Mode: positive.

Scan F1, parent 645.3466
81.071:177 83.086:175[C6H11+] 93.070:196[C7H9+] 95.086:174[C7H11+] 97.102:329[C7H13+] 107.086:284[C8H11+] 109.103:188 121.101:146 123.082:145 125.096:621 133.101:236 149.096:144 153.091:187[C9H13O2+] 170.117:167 189.112:444[C9H17O4+] 213.115:208 227.128:999[C12H19O4+] 397.222:155[C21H33O7+]
Best ion formula, uncertain: C32H53O13+. This ion alone may not settle the call. Observed at 288 s.

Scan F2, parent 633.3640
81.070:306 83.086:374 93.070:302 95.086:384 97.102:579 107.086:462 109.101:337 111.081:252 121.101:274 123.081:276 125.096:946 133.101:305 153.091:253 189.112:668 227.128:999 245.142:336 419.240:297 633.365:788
Fragments with one fitting formula: 111.081 C7H11O+, 109.101 C8H13+, 107.086 C8H11+, 97.102 C7H13+, 95.086 C7H11+, 93.070 C7H9+, 83.086 C6H11+, 81.070 C6H9+. Observed at 288 s.

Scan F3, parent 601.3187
79.055:131[C6H7+] 81.070:190[C6H9+] 95.086:211[C7H11+] 97.102:344[C7H13+] 107.086:167[C8H11+] 123.081:513 125.096:575 141.091:144[C8H13O2+] 153.091:260[C9H13O2+] 171.102:133[C9H15O3+] 187.096:154[C9H15O4+] 189.112:570[C9H17O4+] 227.128:999[C12H19O4+] 228.131:151 397.222:290[C21H33O7+] 413.217:422[C21H33O8+ (loss of C9H16O4)] 583.310:295[C30H47O11+ (loss of H2O)] 584.313:138
Best ion formula, uncertain: C30H49O12+. This scan alone may not settle the call. Observed at 288 s.

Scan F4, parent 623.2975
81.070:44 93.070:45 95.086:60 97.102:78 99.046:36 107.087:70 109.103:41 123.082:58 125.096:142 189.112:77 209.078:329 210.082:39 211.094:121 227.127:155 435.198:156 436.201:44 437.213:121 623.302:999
Fragments with one fitting formula: 97.102 C7H13+, 95.086 C7H11+, 93.070 C7H9+, 81.070 C6H9+. Observed at 289 s.

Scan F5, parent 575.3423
83.086:174[C6H11+] 97.102:638[C7H13+] 107.086:193[C8H11+] 125.096:999 143.107:129[C8H15O2+] 153.091:168[C9H13O2+] 171.101:265[C9H15O3+] 189.112:996[C9H17O4+] 227.127:909[C12H19O4+] 228.131:134 245.138:232[C12H21O5+] 369.227:435[C20H33O6+] 387.237:487[C20H35O7+ (loss of C9H16O4)] 388.241:130 397.222:117[C21H33O7+ (loss of C8H18O4)] 415.232:269[C21H35O8+ (loss of C8H16O3)] 539.321:226[C29H47O9+ (loss of 2 H2O)] 557.331:158[C29H49O10+ (loss of H2O)]
Best ion formula, uncertain: C29H51O11+. Observed at 289 s.

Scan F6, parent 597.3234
79.055:14[C6H7+] 81.070:13[C6H9+] 83.086:22[C6H11+] 97.102:53[C7H13+] 107.086:28[C8H11+] 125.096:93 171.101:15[C9H15O3+] 183.099:61[C8H16NaO3+] 189.112:53[C9H17O4+] 211.094:125[C9H16NaO4+] 227.127:99[C12H19O4+] 249.109:24[C12H18NaO4+] 387.237:14[C20H35O7+] 409.219:210[C20H34NaO7+ (loss of C9H16O4)] 410.222:57 437.214:83[C21H34NaO8+ (loss of C8H16O3)] 438.217:22 597.324:999[precursor]
Best ion formula, uncertain: C29H50NaO11+. Observed at 290 s.

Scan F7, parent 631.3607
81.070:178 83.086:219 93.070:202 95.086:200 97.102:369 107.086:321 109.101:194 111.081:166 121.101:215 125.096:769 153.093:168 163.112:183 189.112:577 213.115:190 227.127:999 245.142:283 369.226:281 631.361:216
Fragments with one fitting formula: 163.112 C11H15O+, 111.081 C7H11O+, 109.101 C8H13+, 107.086 C8H11+, 97.102 C7H13+, 95.086 C7H11+, 93.070 C7H9+, 83.086 C6H11+, 81.070 C6H9+. Observed at 291 s.

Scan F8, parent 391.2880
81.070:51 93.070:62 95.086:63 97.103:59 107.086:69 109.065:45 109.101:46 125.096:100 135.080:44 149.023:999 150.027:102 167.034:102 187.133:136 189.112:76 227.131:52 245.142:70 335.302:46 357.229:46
Candidate ion formulas, none certain: C21H43O4S+, score 0.16. Fragments with one fitting formula: 107.086 C8H11+, 95.086 C7H11+, 93.070 C7H9+, 81.070 C6H9+. Observed at 291 s.

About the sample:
Source given for the study: environmental samples
Mass spectrometer: Q-Exactive
Preparation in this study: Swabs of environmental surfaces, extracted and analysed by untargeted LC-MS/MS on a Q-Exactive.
Setting: human habitat
Material: environmental swab
Title: MS Human Habitat Group 2
